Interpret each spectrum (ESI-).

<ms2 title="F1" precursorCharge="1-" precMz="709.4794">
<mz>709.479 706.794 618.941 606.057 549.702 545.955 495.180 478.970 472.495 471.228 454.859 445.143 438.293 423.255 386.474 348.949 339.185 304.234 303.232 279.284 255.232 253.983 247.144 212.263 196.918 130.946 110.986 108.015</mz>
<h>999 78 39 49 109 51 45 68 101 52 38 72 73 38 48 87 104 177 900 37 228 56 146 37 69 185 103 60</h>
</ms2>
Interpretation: Likely formula C40H71O8P ([M-H]-, ion C40H70O8P-). Class: Glycerophospholipids. Confidence 0.84. Eluted at 6.8 min. Energy setting: 20.
Structure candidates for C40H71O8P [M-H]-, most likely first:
CCC=CCC=CCC=CCC=CCCCCCCC(=O)OC(COC(=O)CCCCCCCCCCCCCCC)COP(=O)(O)OC: 15%
CCC=CCC=CCC=CCC=CCCCCCCC(=O)OC(COC(=O)CCCCCCCCCCCCCC)COP(=O)(O)OCC: 9%
something else: 76%
Peak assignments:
709.479: C40H70O8P- precursor
303.232: C20H31O2-
255.232: C16H31O2-
110.986: CH4O4P-

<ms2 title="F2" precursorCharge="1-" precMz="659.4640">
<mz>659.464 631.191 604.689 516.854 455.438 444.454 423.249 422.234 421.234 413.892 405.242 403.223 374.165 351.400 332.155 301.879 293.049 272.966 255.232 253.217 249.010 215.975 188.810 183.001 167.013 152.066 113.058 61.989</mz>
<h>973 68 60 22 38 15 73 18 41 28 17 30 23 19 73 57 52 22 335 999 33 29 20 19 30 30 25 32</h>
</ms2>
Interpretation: Likely formula C36H69O8P ([M-H]-, ion C36H68O8P-). Class: Glycerophospholipids. Confidence 0.94. Eluted at 6.8 min. Energy setting: 20.
Structure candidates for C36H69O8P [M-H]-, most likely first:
CCCCC=CCCCCCCCCCC(=O)OC(COC(=O)CCCCCCCCCCCCCCC)COP(=O)(O)OC: 29%
something else: 71%
Peak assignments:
659.464: C36H68O8P- precursor
421.234: C20H38O7P-
255.232: C16H31O2-
253.217: C16H29O2-

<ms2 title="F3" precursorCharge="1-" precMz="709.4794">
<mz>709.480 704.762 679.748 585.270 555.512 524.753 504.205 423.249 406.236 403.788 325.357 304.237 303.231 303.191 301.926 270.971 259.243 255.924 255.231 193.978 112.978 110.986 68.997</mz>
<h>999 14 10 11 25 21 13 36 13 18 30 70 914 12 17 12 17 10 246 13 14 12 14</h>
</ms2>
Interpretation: Likely formula C40H71O8P ([M-H]-, ion C40H70O8P-). Class: Glycerophospholipids. This scan alone may not settle the call. Confidence 0.78. Eluted at 6.7 min. Energy setting: 20.
Structure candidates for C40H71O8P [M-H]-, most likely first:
CCC=CCC=CCC=CCC=CCCCCCCC(=O)OC(COC(=O)CCCCCCCCCCCCCCC)COP(=O)(O)OC: 12%
CCC=CCC=CCC=CCC=CCCCCCCC(=O)OC(COC(=O)CCCCCCCCCCCCCC)COP(=O)(O)OCC: 7%
something else: 81%
Peak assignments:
709.480: C40H70O8P- precursor
303.231: C20H31O2-

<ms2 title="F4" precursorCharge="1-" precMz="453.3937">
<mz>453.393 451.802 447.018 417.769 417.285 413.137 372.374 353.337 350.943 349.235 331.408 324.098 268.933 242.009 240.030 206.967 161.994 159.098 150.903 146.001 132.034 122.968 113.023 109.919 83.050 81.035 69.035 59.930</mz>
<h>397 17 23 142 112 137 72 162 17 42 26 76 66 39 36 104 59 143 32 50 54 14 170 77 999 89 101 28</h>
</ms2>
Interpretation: Ion formula probably C28H53O4-. Class: Fatty Acyls. Confidence 0.63. Eluted at 6.7 min. Energy setting: 20.
Peak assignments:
453.393: C28H53O4- precursor
83.050: C5H7O-
69.035: C4H5O-

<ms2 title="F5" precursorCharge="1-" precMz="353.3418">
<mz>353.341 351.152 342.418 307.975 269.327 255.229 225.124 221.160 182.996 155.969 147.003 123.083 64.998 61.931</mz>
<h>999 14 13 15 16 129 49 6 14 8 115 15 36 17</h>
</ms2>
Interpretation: Ion formula probably C23H45O2-. Eluted at 6.6 min. Energy setting: 20.

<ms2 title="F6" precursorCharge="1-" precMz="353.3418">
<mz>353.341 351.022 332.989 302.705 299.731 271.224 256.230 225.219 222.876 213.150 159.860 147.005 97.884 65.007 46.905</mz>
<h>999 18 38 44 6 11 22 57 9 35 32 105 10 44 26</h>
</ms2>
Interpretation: Ion formula probably C23H45O2-. Eluted at 6.6 min. Energy setting: 20.

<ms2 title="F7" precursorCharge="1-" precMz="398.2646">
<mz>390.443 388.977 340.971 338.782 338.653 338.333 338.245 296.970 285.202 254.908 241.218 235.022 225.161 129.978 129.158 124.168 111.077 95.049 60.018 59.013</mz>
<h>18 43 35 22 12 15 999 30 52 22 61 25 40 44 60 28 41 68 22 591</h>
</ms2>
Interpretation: Ion formula probably C20H36N3O5-. Confidence 0.89. Eluted at 6.7 min. Energy setting: 20.
Peak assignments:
338.245: C18H32N3O3- loss of C2H4O2
241.218: C15H29O2- loss of C5H7N3O3
225.161: C12H21N2O2- loss of C8H15NO3
129.978: C3NO5-
59.013: C2H3O2-

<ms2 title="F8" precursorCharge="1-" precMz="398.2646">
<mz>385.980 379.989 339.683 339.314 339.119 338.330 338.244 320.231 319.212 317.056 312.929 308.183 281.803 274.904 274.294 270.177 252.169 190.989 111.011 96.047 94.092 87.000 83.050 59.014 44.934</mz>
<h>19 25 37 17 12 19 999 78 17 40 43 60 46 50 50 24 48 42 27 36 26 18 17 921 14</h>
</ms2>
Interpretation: Ion formula probably C20H36N3O5-. This scan alone may not settle the call. Confidence 0.88. Eluted at 6.7 min. Energy setting: 20.
Peak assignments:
338.244: C18H32N3O3- loss of C2H4O2
59.014: C2H3O2-

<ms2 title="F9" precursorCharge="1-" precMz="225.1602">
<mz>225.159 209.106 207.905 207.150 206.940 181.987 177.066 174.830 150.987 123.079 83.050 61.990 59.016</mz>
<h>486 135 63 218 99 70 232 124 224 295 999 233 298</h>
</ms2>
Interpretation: The ion is C12H21N2O2-. Eluted at 6.8 min. Energy setting: 20.

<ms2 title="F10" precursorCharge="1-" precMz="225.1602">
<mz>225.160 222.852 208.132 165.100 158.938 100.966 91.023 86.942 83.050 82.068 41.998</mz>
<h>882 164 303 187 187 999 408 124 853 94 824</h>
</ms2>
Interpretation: Ion formula probably C12H21N2O2-. Eluted at 6.7 min. Energy setting: 20.

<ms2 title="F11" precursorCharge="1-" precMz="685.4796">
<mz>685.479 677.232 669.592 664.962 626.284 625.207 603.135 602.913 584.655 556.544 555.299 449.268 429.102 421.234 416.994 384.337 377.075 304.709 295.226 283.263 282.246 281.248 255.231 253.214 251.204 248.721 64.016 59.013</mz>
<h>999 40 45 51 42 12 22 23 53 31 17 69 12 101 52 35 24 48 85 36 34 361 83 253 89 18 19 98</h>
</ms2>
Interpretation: Likely formula C38H71O8P ([M-H]-, ion C38H70O8P-). Eluted at 6.8 min. Energy setting: 20.

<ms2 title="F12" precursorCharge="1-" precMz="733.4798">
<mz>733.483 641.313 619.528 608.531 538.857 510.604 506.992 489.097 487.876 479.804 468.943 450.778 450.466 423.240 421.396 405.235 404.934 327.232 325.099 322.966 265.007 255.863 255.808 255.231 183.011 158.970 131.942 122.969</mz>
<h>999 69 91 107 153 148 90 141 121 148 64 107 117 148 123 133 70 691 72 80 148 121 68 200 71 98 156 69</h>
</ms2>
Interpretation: Probably PA 39:6, C42H71O8P, as [M-H]-. Eluted at 6.6 min. Energy setting: 20.

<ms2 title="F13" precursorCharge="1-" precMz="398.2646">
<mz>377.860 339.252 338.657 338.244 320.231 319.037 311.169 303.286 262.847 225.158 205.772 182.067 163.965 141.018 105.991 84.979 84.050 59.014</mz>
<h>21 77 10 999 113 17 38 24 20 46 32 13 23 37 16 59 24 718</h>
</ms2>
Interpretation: Ion formula probably C20H36N3O5-. Confidence 0.89. Eluted at 6.6 min. Energy setting: 20.
Peak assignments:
338.244: C18H32N3O3- loss of C2H4O2
59.014: C2H3O2-

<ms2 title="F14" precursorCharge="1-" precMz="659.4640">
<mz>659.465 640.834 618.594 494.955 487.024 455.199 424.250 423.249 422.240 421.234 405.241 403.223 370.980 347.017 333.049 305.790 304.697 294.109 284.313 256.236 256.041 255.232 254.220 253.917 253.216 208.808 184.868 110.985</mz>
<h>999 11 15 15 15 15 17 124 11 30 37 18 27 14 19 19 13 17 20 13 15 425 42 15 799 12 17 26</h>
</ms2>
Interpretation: Likely formula C36H69O8P ([M-H]-, ion C36H68O8P-). Class: Glycerophospholipids. Confidence 0.96. Eluted at 6.6 min. Energy setting: 20.
Structure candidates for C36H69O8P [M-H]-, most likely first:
CCCCC=CCCCCCCCCCC(=O)OC(COC(=O)CCCCCCCCCCCCCCC)COP(=O)(O)OC: 29%
something else: 71%
Peak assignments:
659.465: C36H68O8P- precursor
423.249: C20H40O7P-
405.241: C20H38O6P-
255.232: C16H31O2-
253.216: C16H29O2-

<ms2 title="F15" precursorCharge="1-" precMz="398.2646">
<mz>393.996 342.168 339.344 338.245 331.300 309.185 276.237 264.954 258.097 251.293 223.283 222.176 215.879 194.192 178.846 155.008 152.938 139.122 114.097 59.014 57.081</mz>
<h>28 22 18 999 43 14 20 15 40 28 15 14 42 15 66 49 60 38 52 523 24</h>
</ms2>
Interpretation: Ion formula probably C20H36N3O5-. This scan alone may not settle the call. Confidence 0.88. Eluted at 6.8 min. Energy setting: 20.
Peak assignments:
338.245: C18H32N3O3- loss of C2H4O2
59.014: C2H3O2-

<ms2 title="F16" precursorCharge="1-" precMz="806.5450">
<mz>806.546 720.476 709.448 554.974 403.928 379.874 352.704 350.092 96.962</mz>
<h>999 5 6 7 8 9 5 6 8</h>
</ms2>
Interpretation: Ion formula probably C42H80NO11S-. Eluted at 6.7 min. Energy setting: 20.

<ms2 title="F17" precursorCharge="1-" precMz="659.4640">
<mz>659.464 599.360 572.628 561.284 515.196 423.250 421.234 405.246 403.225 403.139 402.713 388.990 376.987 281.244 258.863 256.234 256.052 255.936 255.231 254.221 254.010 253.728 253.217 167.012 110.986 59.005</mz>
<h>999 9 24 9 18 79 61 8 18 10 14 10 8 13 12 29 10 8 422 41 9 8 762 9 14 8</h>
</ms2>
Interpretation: Likely formula C36H69O8P ([M-H]-, ion C36H68O8P-). Class: Glycerophospholipids. Confidence 0.97. Eluted at 6.6 min. Energy setting: 20.
Structure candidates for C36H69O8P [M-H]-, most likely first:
CCCCC=CCCCCCCCCCC(=O)OC(COC(=O)CCCCCCCCCCCCCCC)COP(=O)(O)OC: 29%
something else: 71%
Peak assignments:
659.464: C36H68O8P- precursor
423.250: C20H40O7P-
421.234: C20H38O7P-
255.231: C16H31O2-
253.217: C16H29O2-

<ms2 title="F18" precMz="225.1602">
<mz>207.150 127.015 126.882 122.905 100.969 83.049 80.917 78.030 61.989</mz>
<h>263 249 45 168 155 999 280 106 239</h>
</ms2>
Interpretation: Ion formula probably C12H21N2O2-. Eluted at 6.6 min. Energy setting: 20.

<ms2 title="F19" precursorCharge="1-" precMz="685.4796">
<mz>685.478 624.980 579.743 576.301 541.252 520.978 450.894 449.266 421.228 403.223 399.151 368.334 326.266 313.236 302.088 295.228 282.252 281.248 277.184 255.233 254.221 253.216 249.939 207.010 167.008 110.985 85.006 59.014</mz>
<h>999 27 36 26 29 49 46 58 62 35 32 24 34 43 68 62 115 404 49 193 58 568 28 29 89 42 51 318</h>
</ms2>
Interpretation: Tentatively CCCCCCCC=CCCCCCCCC(=O)OCC(COP(=O)(O)OC)OC(=O)CCCCCCCC=CCCCCCCC or a related isomer (C38H71O8P, [M-H]-). Class: Glycerophospholipids. Confidence 0.52. Eluted at 6.7 min. Energy setting: 20.
Structure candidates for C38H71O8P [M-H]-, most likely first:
CCCCC=CCCCCCCCCCC(=O)OC(COC(=O)CCCCCCCCCC=CCCCCCC)COP(=O)(O)OC: 29%
CCCCCCC=CCCCCCCCC(=O)OCC(COP(=O)(O)OC)OC(=O)CCCCCCCC=CCCCCCCCC: 27%
CCCCCCCC=CCCCCCCCC(=O)OCC(COP(=O)(O)OC)OC(=O)CCCCCCCC=CCCCCCCC: 4%
something else: 40%
Peak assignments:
685.478: C38H70O8P- precursor
449.266: C22H42O7P-
295.228: C18H31O3-
281.248: C18H33O2-
255.233: C16H31O2-
253.216: C16H29O2-
110.985: CH4O4P-
85.006: H6O3P-
59.014: C2H3O2-

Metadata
Source given for the study: Mesocricetus auratus
Instrument: Agilent 6545 QTOF
Sample: chromatography: Reversed phase; Agilent InfinityLab Poroshell 120 EC-C18 (100 x 3mm,2.7um); material: Brain
Data set: Advanced Lipidomics Using UHPLC-ESI-QTOF-MS/MS Reveals Novel Lipids in Hibernating Syrian Hamsters
